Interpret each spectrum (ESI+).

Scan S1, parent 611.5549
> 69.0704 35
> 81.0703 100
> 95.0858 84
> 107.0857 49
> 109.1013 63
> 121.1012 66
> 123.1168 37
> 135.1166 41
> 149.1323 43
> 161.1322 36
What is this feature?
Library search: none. No confident formula. Small ions: 161.1322 C12H17+, 149.1323 C11H17+, 135.1166 C10H15+, 123.1168 C9H15+, 109.1013 C8H13+, 107.0857 C8H11+, 95.0858 C7H11+, 81.0703 C6H9+, 69.0704 C5H9+. Elutes at 582 s.

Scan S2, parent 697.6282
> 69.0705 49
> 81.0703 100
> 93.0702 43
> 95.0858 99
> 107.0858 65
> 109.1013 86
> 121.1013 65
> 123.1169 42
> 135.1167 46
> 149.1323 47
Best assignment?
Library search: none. No confident formula. Small ions: 149.1323 C11H17+, 135.1167 C10H15+, 123.1169 C9H15+, 109.1013 C8H13+, 107.0858 C8H11+, 95.0858 C7H11+, 93.0702 C7H9+, 81.0703 C6H9+, 69.0705 C5H9+. Elutes at 603 s.

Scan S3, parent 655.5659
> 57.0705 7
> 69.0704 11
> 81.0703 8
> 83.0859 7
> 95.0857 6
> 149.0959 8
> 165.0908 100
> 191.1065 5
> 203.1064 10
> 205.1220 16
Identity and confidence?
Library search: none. No confident formula. Small ions: 149.0959 C10H13O+, 95.0857 C7H11+, 83.0859 C6H11+, 81.0703 C6H9+, 69.0704 C5H9+. Elutes at 609 s.

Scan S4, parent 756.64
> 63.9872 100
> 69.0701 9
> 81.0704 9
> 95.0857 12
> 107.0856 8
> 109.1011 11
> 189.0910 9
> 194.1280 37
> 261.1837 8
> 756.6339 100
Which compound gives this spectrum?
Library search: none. No confident formula. Small ions: 109.1011 C8H13+, 107.0856 C8H11+, 95.0857 C7H11+, 81.0704 C6H9+, 69.0701 C5H9+. Elutes at 614 s.

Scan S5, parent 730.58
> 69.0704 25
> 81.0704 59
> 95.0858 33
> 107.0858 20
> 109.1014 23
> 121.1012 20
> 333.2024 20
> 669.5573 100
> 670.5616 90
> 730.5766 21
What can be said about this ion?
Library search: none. No confident formula. Small ions: 109.1014 C8H13+, 107.0858 C8H11+, 95.0858 C7H11+, 81.0704 C6H9+, 69.0704 C5H9+. Elutes at 614 s.

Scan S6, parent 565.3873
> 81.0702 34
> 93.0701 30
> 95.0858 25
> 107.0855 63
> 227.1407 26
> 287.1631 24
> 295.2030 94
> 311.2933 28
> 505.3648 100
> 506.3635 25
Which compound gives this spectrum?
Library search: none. No confident formula. Small ions: 107.0855 C8H11+, 95.0858 C7H11+, 93.0701 C7H9+, 81.0702 C6H9+. Elutes at 618 s.

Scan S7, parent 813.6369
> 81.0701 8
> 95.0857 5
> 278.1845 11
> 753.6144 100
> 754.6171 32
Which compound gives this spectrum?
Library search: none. No confident formula. Small ions: 95.0857 C7H11+, 81.0701 C6H9+. Elutes at 638 s.

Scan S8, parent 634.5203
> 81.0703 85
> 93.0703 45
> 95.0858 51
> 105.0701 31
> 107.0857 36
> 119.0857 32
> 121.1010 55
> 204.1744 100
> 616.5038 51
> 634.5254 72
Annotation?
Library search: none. No confident formula. Small ions: 119.0857 C9H11+, 107.0857 C8H11+, 105.0701 C8H9+, 95.0858 C7H11+, 93.0703 C7H9+, 81.0703 C6H9+. Elutes at 638 s.

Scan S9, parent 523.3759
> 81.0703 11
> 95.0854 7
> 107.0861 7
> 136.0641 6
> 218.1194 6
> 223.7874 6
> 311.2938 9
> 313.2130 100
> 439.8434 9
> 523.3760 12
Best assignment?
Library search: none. No confident formula. Small ions: 107.0861 C8H11+, 95.0854 C7H11+, 81.0703 C6H9+. Elutes at 649 s.

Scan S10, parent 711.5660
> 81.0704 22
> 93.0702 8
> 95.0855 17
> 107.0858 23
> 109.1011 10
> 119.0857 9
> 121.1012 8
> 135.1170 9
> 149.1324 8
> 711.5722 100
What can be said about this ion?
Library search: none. No confident formula. Small ions: 149.1324 C11H17+, 135.1170 C10H15+, 119.0857 C9H11+, 109.1011 C8H13+, 107.0858 C8H11+, 95.0855 C7H11+, 93.0702 C7H9+, 81.0704 C6H9+. Elutes at 651 s.

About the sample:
Organism or sample type: Euphorbiaceae
MS platform: Q-Exactive Plus
Study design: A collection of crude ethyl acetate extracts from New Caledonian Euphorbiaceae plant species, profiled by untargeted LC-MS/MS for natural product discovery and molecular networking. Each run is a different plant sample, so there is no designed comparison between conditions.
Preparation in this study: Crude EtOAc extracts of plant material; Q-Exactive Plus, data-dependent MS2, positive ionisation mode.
Sample metadata: method: Q-Exactive Plus, ddMS2, positive mode; setting: New Caledonia; material: plant crude extract; extract: ethyl acetate
Title: New Caledonian Euphorbiaceae part1
